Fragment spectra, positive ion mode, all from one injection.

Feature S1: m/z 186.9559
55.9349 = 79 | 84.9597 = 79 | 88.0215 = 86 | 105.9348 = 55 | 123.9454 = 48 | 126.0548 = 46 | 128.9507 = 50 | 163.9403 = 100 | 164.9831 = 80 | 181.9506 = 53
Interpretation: Likely inorganic or metal-containing ion. RT 1.7 min.

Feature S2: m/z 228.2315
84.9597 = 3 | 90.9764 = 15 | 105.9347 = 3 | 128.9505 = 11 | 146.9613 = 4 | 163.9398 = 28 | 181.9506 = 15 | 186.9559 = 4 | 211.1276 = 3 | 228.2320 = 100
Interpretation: Likely inorganic or metal-containing ion. A better scan would help confirm this. RT 1.8 min.

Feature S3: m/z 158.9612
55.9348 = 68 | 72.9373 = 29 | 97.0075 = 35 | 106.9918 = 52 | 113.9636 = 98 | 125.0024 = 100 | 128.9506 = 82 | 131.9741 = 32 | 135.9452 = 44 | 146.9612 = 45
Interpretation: Likely inorganic or metal-containing ion. RT 1.8 min.

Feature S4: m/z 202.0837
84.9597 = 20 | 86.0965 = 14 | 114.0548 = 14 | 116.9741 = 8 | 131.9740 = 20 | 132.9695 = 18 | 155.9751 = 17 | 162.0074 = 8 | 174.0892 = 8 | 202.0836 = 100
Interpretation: The ion is C10H13NNaO2+. Another ion of the same compound would help confirm this. RT 1.8 min.

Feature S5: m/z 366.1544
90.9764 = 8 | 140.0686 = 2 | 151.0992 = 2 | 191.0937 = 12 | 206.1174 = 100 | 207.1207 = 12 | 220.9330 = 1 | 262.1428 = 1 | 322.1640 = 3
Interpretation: Ion formula probably C18H24NO7+. RT 1.8 min.
Fragment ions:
206.1174: C12H16NO2+ (loss of C6H8O5)
191.0937: C11H13NO2+•

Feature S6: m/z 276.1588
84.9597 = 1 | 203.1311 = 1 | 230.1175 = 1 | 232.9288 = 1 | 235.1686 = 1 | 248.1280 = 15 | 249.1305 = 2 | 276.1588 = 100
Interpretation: Ion formula probably C16H22NO3+. RT 1.8 min.
Fragment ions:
276.1588: C16H22NO3+ precursor
248.1280: C14H18NO3+ (loss of C2H4)
230.1175: C14H16NO2+ (loss of C2H6O)

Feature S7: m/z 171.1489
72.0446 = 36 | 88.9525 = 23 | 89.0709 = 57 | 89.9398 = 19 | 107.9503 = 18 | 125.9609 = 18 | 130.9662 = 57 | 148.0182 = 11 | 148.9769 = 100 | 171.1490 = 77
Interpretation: Ion formula probably C9H19N2O+. Some main peaks are unassigned, so the spectrum may be mixed. RT 1.8 min.

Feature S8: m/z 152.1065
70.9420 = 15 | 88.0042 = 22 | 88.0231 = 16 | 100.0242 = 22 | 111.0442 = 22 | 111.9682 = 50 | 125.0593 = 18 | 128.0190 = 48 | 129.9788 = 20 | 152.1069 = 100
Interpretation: Ion formula probably C9H14NO+. Some main peaks are unassigned, so the spectrum may be mixed. RT 1.8 min.

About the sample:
Organism or sample type: Mus musculus
MS platform: Q Exactive
Material: feces
Strain: C57BL/6N
Method: C18 UHPLC, Q Exactive, positive mode
Run type: standard
Study: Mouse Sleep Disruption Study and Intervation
Keywords: Sleep Disruption
